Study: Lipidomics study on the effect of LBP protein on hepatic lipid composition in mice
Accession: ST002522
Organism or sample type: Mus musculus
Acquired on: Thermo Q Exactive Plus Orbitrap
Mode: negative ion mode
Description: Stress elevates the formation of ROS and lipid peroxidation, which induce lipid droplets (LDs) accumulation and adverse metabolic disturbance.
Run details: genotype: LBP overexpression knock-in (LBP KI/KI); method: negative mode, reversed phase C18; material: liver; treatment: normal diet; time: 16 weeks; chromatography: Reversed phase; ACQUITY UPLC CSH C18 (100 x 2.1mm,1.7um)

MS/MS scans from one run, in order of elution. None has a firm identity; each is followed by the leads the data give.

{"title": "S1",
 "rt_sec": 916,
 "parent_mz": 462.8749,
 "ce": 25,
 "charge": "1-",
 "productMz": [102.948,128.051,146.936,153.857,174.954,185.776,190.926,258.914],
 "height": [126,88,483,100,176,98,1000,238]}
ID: Likely inorganic or metal-containing ion. (p = 0.80)

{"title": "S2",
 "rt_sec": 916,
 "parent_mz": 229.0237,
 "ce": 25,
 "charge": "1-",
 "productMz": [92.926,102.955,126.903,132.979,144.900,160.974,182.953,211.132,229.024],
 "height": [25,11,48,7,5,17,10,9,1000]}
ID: Likely inorganic or metal-containing ion. (p = 0.80)

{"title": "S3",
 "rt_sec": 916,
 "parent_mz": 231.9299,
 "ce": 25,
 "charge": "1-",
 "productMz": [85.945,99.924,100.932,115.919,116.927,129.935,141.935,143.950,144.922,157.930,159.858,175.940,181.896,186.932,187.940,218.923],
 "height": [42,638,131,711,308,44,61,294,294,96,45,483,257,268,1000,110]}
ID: Likely inorganic or metal-containing ion. (p = 0.80)

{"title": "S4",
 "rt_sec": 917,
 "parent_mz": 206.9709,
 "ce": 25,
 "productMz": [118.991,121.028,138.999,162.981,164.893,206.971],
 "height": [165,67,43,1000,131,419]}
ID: Likely inorganic or metal-containing ion. (p = 0.80)

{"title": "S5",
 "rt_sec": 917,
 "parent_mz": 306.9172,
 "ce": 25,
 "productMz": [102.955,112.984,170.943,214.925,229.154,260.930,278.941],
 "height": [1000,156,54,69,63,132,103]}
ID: Likely inorganic or metal-containing ion. (p = 0.80)

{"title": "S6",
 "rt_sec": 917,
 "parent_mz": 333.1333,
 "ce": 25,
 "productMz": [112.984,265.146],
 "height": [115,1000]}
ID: [M-H+HCOONa]- of C12H26O4S; a weak lead is Dodecyl sulfate, CCCCCCCCCCCCOS(=O)(=O)O or something close to it. Another ion of the same compound would help confirm this. (p = 0.68).
Peak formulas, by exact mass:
- 265.146 C12H25O4S-

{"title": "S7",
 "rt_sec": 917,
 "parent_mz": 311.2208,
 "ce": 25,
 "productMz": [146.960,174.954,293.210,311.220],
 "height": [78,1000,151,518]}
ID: Tentative composition C18H31O4-. Much of the strong signal is not assigned to this ion. The spectrum may be mixed.

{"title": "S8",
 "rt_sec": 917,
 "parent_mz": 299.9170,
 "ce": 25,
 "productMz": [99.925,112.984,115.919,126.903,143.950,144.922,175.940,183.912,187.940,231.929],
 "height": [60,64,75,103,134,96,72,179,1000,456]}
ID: Likely inorganic or metal-containing ion. (p = 0.80)

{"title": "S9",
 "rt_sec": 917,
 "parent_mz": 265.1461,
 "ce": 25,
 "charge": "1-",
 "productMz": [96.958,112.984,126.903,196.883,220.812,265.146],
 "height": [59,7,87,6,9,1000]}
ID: Likely inorganic or metal-containing ion. (p = 0.80)

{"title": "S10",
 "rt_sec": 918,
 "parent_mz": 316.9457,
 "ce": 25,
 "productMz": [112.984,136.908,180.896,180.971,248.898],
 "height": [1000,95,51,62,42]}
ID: Likely inorganic or metal-containing ion. (p = 0.80) The spectrum may be mixed.

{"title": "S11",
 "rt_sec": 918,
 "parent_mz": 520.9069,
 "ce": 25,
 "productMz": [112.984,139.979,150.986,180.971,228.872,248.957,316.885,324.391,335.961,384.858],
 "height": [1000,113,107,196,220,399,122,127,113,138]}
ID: Likely inorganic or metal-containing ion. (p = 0.80)

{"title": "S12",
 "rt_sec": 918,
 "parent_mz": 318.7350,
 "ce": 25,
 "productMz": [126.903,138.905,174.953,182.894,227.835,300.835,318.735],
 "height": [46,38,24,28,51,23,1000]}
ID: Likely inorganic or metal-containing ion. (p = 0.80)

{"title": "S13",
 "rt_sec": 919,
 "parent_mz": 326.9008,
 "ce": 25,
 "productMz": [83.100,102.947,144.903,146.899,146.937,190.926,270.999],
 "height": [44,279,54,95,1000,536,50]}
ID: Likely inorganic or metal-containing ion. (p = 0.80)

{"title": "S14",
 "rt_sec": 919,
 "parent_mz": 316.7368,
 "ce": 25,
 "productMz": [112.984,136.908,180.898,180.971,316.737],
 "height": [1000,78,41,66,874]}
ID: Likely inorganic or metal-containing ion. (p = 0.80) The spectrum may be mixed.

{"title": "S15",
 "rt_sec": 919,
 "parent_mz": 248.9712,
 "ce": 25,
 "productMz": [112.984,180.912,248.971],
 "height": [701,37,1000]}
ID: Likely inorganic or metal-containing ion. This scan alone may not settle the call. (p = 0.78) The spectrum may be mixed.

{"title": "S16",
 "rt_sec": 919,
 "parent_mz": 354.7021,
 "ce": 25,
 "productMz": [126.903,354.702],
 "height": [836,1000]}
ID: Likely inorganic or metal-containing ion. (p = 0.65)
